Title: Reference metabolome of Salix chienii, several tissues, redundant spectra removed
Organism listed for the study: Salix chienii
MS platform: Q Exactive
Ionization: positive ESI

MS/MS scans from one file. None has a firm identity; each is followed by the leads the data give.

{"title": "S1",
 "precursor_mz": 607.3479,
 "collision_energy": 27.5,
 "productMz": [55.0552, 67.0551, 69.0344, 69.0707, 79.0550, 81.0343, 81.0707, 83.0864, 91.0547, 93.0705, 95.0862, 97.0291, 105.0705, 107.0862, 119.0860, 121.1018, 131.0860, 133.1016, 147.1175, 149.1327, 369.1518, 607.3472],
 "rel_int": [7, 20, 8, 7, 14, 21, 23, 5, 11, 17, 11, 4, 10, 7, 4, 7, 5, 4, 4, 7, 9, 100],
 "annotation": ["C4H7+", "C5H7+", "C4H5O+", "C5H9+", "C6H7+", "C5H5O+", "C6H9+", "C6H11+", "C7H7+", "C7H9+", "C7H11+", "C5H5O2+", "C8H9+", "C8H11+", "C9H11+", "C9H13+", "C10H11+", "C10H13+", "C11H15+", "C11H17+", "", "precursor"]}
Annotation: Ion formula probably C33H51O10+.

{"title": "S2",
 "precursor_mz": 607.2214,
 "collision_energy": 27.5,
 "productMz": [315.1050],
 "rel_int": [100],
 "annotation": ["C12H20NaO8+"]}
Annotation: Ion formula probably C24H40NaO16+.

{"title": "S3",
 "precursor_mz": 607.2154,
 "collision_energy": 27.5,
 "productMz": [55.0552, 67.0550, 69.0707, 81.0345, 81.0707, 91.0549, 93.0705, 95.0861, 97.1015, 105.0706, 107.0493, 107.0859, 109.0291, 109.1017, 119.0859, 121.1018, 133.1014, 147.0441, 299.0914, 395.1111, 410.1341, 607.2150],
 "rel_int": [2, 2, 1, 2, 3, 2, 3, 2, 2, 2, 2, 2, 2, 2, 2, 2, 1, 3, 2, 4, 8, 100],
 "annotation": ["C4H7+", "C5H7+", "C5H9+", "C5H5O+", "C6H9+", "C7H7+", "C7H9+", "C7H11+", "C7H13+", "C8H9+", "C7H7O+", "C8H11+", "C6H5O2+", "C8H13+", "C9H11+", "C9H13+", "C10H13+", "C9H7O2+", "C17H15O5+", "C20H20NaO7+", "C21H23NaO7+•", "precursor"]}
Annotation: Ion formula probably C31H36NaO11+.

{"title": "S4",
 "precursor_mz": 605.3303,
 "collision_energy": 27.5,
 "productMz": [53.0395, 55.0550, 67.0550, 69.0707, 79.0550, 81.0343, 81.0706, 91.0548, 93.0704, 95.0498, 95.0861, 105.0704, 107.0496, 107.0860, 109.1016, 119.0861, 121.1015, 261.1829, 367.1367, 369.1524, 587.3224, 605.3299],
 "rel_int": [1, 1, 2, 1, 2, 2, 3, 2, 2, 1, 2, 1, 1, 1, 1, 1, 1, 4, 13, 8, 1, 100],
 "annotation": ["C4H5+", "C4H7+", "C5H7+", "C5H9+", "C6H7+", "C5H5O+", "C6H9+", "C7H7+", "C7H9+", "C6H7O+", "C7H11+", "C8H9+", "C7H7O+", "C8H11+", "C8H13+", "C9H11+", "C9H13+", "C15H26NaO2+", "C16H24NaO8+", "C16H26NaO8+", "C31H48NaO9+ loss of H2O", "precursor"]}
Annotation: Ion formula probably C31H50NaO10+.

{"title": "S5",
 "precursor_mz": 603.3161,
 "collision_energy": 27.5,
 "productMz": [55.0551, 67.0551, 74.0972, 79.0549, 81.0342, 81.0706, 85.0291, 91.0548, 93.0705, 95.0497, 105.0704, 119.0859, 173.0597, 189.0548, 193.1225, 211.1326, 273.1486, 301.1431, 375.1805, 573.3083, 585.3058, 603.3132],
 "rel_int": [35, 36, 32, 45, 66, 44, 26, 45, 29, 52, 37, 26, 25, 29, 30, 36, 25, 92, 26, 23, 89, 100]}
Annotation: Mass differences fit H2O to 585.3058, CH2O to 573.3083. Fragments with one fitting formula: 119.0859 C9H11+, 105.0704 C8H9+, 95.0497 C6H7O+, 93.0705 C7H9+, 91.0548 C7H7+, 85.0291 C4H5O2+, 81.0706 C6H9+, 81.0342 C5H5O+, 79.0549 C6H7+, 74.0972 C4H12N+, 67.0551 C5H7+. Often a marker: 91.0548 (benzyl or tropylium); isomers are possible. No confident formula. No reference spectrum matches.

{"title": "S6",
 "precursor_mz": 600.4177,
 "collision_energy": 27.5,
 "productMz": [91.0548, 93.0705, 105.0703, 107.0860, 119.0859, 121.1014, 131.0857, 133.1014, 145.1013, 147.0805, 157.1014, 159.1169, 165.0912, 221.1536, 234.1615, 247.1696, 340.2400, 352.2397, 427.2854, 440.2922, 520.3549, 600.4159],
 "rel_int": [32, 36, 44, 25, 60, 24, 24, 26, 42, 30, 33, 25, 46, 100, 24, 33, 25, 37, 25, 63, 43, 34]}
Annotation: Fragments with one fitting formula: 159.1169 C12H15+, 157.1014 C12H13+, 145.1013 C11H13+, 133.1014 C10H13+, 131.0857 C10H11+, 121.1014 C9H13+, 119.0859 C9H11+, 107.0860 C8H11+, 105.0703 C8H9+, 93.0705 C7H9+, 91.0548 C7H7+. Often a marker: 91.0548 (benzyl or tropylium); isomers are possible. Tentative formulas, best first: C36H59NO4P+, score 0.23. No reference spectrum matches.

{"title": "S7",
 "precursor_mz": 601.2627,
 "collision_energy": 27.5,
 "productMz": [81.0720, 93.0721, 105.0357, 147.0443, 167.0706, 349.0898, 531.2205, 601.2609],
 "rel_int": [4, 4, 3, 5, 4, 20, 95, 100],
 "annotation": ["", "", "", "C9H7O2+", "C9H11O3+", "C15H18NaO8+", "C26H36NaO10+ loss of C4H6O", "precursor"]}
Annotation: Ion formula probably C30H42NaO11+.

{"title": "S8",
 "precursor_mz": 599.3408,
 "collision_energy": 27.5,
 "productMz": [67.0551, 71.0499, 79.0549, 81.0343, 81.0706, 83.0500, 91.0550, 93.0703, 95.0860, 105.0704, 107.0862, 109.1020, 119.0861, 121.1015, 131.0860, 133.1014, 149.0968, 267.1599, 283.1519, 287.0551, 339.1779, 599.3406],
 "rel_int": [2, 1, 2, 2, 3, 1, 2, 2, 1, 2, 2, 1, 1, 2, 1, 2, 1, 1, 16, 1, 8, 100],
 "annotation": ["C5H7+", "C4H7O+", "C6H7+", "C5H5O+", "C6H9+", "C5H7O+", "C7H7+", "C7H9+", "C7H11+", "C8H9+", "C8H11+", "C8H13+", "C9H11+", "C9H13+", "C10H11+", "C10H13+", "C10H13O+", "C15H23O4+", "C13H24NaO5+", "", "C16H28NaO6+", "precursor"]}
Annotation: Ion formula probably C29H52NaO11+.

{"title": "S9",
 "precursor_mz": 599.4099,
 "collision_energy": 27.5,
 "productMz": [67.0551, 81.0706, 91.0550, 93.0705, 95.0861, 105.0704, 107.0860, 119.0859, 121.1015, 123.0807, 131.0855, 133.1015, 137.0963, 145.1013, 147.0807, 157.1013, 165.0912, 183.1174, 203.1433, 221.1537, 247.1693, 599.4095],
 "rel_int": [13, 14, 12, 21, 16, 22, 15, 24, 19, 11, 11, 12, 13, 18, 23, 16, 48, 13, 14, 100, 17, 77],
 "annotation": ["C5H7+", "C6H9+", "C7H7+", "C7H9+", "C7H11+", "C8H9+", "C8H11+", "C9H11+", "C9H13+", "C8H11O+", "C10H11+", "C10H13+", "C9H13O+", "C11H13+", "C10H11O+", "C12H13+", "C10H13O2+", "C14H15+", "C14H19O+", "C14H21O2+", "C16H23O2+", "precursor"]}
Annotation: Ion formula probably C40H55O4+.

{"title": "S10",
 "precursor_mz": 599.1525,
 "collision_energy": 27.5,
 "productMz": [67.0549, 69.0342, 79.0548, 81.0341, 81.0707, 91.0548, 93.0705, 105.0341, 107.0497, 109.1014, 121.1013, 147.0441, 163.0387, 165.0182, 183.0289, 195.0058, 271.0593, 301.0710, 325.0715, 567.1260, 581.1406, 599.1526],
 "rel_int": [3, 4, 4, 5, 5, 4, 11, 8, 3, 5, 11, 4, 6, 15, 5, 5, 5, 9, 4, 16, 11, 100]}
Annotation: Mass differences fit CH4O to 567.1260. Tentative formulas, best first: C31H28NaO11+, score 0.76. Top candidate: [M+Na]+ of C31H28O11. Assuming C31H28NaO11+: main product ions: 581.1406 C31H26NaO10+, 567.1260 C30H24NaO10+, 325.0715 C18H13O6+, 301.0710 C16H13O6+, 271.0593 C13H12NaO5+, 183.0289 C8H7O5+, 165.0182 C8H5O4+, 163.0387 C9H7O3+, 147.0441 C9H7O2+, 121.1013 C9H13+, 109.1014 C8H13+, 107.0497 C7H7O+, 105.0341 C7H5O+, 93.0705 C7H9+, 91.0548 C7H7+, 81.0707 C6H9+, 81.0341 C5H5O+, 79.0548 C6H7+, 69.0342 C4H5O+, 67.0549 C5H7+. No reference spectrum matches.

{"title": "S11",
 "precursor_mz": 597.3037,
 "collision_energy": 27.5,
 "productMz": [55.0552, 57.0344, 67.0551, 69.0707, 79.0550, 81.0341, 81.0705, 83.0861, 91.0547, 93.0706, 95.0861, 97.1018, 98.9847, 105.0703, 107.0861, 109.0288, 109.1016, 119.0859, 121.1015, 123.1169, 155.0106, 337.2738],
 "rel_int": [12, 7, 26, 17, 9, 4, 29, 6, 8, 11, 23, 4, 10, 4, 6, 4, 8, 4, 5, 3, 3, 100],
 "annotation": ["C4H7+", "C3H5O+", "C5H7+", "C5H9+", "C6H7+", "C5H5O+", "C6H9+", "C6H11+", "C7H7+", "C7H9+", "C7H11+", "", "H4O4P+", "", "C8H11+", "", "C8H13+", "", "C9H13+", "", "", "C21H37O3+"]}
Annotation: A weak lead: LPI 18:2, C27H49O12P, [M+H]+.

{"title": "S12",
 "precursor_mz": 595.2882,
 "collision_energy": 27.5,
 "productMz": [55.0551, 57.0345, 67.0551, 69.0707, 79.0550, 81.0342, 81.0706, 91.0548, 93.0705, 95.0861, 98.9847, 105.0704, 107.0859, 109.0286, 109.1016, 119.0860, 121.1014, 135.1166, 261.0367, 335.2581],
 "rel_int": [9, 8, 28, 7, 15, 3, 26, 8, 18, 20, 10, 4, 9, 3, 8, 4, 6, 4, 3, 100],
 "annotation": ["C4H7+", "C3H5O+", "C5H7+", "C5H9+", "C6H7+", "", "C6H9+", "C7H7+", "C7H9+", "C7H11+", "H4O4P+", "C8H9+", "C8H11+", "", "C8H13+", "", "C9H13+", "", "", "C21H35O3+"]}
Annotation: A weak lead: LPI 18:3, C27H47O12P, [M+H]+.

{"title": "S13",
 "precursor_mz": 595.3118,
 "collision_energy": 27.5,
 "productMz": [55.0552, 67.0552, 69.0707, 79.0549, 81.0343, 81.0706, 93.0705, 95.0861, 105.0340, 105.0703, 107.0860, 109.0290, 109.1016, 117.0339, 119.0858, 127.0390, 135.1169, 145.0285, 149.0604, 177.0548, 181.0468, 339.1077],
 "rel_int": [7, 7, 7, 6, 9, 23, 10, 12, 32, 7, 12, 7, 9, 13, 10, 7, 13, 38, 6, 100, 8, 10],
 "annotation": ["C4H7+", "C5H7+", "C5H9+", "C6H7+", "C5H5O+", "C6H9+", "C7H9+", "C7H11+", "C7H5O+", "C8H9+", "C8H11+", "C6H5O2+", "C8H13+", "C8H5O+", "C9H11+", "C6H7O3+", "C10H15+", "C9H5O2+", "C9H9O2+", "C10H9O3+", "", "C16H19O8+"]}
Annotation: Ion formula probably C31H47O11+.

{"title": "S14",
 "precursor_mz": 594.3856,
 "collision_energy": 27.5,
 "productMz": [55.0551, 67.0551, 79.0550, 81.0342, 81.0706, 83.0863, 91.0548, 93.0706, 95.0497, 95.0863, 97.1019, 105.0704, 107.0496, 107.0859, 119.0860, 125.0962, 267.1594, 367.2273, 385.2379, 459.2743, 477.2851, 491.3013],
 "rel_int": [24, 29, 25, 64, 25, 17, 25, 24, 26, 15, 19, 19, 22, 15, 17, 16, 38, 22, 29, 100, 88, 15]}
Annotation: Fragments with one fitting formula: 125.0962 C8H13O+, 119.0860 C9H11+, 107.0859 C8H11+, 107.0496 C7H7O+, 105.0704 C8H9+, 97.1019 C7H13+, 95.0863 C7H11+, 95.0497 C6H7O+, 93.0706 C7H9+, 91.0548 C7H7+, 83.0863 C6H11+, 81.0706 C6H9+, 81.0342 C5H5O+, 79.0550 C6H7+, 67.0551 C5H7+. Often a marker: 91.0548 (benzyl or tropylium); isomers are possible. No confident formula. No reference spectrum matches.

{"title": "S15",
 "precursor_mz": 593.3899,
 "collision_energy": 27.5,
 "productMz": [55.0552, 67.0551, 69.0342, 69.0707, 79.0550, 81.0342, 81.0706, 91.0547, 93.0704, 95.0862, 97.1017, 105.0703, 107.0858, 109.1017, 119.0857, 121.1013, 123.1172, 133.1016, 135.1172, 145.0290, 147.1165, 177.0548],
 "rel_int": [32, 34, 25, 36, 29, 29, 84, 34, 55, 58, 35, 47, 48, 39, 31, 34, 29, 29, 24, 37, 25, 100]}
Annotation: Fragments with one fitting formula: 147.1165 C11H15+, 135.1172 C10H15+, 133.1016 C10H13+, 123.1172 C9H15+, 121.1013 C9H13+, 119.0857 C9H11+, 109.1017 C8H13+, 107.0858 C8H11+, 105.0703 C8H9+, 97.1017 C7H13+, 95.0862 C7H11+, 93.0704 C7H9+, 91.0547 C7H7+, 81.0706 C6H9+, 81.0342 C5H5O+, 79.0550 C6H7+, 69.0707 C5H9+, 69.0342 C4H5O+, 67.0551 C5H7+. Often a marker: 91.0547 (benzyl or tropylium); isomers are possible. No confident formula. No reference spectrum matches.

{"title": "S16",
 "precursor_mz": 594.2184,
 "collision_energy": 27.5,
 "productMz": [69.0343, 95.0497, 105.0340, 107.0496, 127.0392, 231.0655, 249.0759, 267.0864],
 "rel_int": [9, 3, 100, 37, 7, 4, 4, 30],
 "annotation": ["C4H5O+", "", "C7H5O+", "C7H7O+", "C6H7O3+", "C13H11O4+", "C13H13O5+", "C13H15O6+"]}
Annotation: Ion formula probably C28H36NO13+.
Structure candidates for C28H32O13 [M+NH4]+, most likely first: 34% CC(=O)OC1C(OC2C(COC(=O)c3ccccc3)OC(COC(=O)c3ccccc3)C2O)OC(CO)C(O)C1O | 66% none of these

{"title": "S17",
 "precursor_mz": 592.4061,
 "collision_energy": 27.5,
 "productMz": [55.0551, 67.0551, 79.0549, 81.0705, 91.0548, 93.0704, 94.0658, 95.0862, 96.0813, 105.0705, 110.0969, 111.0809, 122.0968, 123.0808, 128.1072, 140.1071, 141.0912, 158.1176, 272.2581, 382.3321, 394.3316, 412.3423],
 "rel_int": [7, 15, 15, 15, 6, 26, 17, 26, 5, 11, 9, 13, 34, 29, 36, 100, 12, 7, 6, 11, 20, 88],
 "annotation": ["C4H7+", "C5H7+", "C6H7+", "C6H9+", "C7H7+", "C7H9+", "C6H8N+", "C7H11+", "C6H10N+", "C8H9+", "C7H12N+", "C7H11O+", "C8H12N+", "C8H11O+", "C7H14NO+", "C8H14NO+", "C8H13O2+", "C8H16NO2+", "C16H34NO2+", "C23H44NO3+", "C24H44NO3+", "C24H46NO4+"]}
Annotation: Likely the lipid HexCer 24:1;O4 (C30H57NO10, [M+H]+).

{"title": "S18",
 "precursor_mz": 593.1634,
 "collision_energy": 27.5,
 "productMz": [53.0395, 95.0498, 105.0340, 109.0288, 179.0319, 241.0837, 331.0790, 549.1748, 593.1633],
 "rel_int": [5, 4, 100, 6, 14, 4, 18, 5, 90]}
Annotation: Fragments with one fitting formula: 109.0288 C6H5O2+. Tentative formulas, best first: C29H30NaO12+, score 0.27. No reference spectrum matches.

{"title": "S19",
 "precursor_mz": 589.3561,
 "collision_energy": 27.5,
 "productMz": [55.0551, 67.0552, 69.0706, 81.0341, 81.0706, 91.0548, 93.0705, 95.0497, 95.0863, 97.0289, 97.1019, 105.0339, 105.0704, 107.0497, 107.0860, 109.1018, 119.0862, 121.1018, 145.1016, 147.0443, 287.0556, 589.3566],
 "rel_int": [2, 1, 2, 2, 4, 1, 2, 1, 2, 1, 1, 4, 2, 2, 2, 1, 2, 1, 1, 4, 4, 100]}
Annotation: Fragments with one fitting formula: 145.1016 C11H13+, 121.1018 C9H13+, 119.0862 C9H11+, 109.1018 C8H13+, 107.0860 C8H11+, 107.0497 C7H7O+, 105.0704 C8H9+, 97.1019 C7H13+, 97.0289 C5H5O2+, 95.0863 C7H11+, 95.0497 C6H7O+, 93.0705 C7H9+, 91.0548 C7H7+, 81.0706 C6H9+, 81.0341 C5H5O+, 69.0706 C5H9+, 55.0551 C4H7+. Often a marker: 91.0548 (benzyl or tropylium); isomers are possible. No confident formula. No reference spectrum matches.

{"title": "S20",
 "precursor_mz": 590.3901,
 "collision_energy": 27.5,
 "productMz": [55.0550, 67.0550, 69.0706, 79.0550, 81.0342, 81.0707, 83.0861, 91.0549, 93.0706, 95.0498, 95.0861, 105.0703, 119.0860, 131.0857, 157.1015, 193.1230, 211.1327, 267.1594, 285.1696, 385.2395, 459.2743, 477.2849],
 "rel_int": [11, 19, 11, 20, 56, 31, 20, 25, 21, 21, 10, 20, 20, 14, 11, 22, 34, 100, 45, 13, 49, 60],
 "annotation": ["C4H7+", "C5H7+", "C5H9+", "C6H7+", "C5H5O+", "C6H9+", "C6H11+", "C7H7+", "C7H9+", "C6H7O+", "C7H11+", "C8H9+", "C9H11+", "C10H11+", "C12H13+", "C12H17O2+", "C12H19O3+", "C15H23O4+", "C15H25O5+", "", "C27H39O6+", "C27H41O7+"]}
Annotation: Ion formula probably C30H56NO10+.

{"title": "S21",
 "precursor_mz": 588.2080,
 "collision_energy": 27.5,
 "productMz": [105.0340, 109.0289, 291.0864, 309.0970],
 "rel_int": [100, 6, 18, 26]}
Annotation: Tentative formulas, best first: C29H34NO12+, score 0.69. Assuming C29H34NO12+: peaks explained: 309.0970 C15H17O7+, 291.0864 C15H15O6+, 109.0289 C6H5O2+, 105.0340 C7H5O+. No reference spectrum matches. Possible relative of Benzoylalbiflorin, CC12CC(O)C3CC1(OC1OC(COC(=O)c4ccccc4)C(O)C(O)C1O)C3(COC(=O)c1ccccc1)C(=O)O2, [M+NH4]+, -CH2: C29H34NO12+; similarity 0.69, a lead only.

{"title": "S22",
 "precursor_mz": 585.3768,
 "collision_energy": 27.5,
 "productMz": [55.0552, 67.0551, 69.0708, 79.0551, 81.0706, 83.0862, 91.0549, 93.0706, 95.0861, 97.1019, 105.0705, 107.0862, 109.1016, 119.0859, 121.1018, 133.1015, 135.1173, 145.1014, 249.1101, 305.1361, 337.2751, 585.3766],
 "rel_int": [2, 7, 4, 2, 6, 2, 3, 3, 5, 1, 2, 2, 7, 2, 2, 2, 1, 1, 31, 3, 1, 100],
 "annotation": ["C4H7+", "C5H7+", "C5H9+", "C6H7+", "C6H9+", "C6H11+", "C7H7+", "C7H9+", "C7H11+", "", "C8H9+", "C8H11+", "C8H13+", "C9H11+", "C9H13+", "C10H13+", "C10H15+", "C11H13+", "C12H18NaO4+", "C15H22NaO5+", "", "precursor"]}
Annotation: C33H54NaO7+; most likely C33H54O7 as [M+Na]+. No structure assigned.
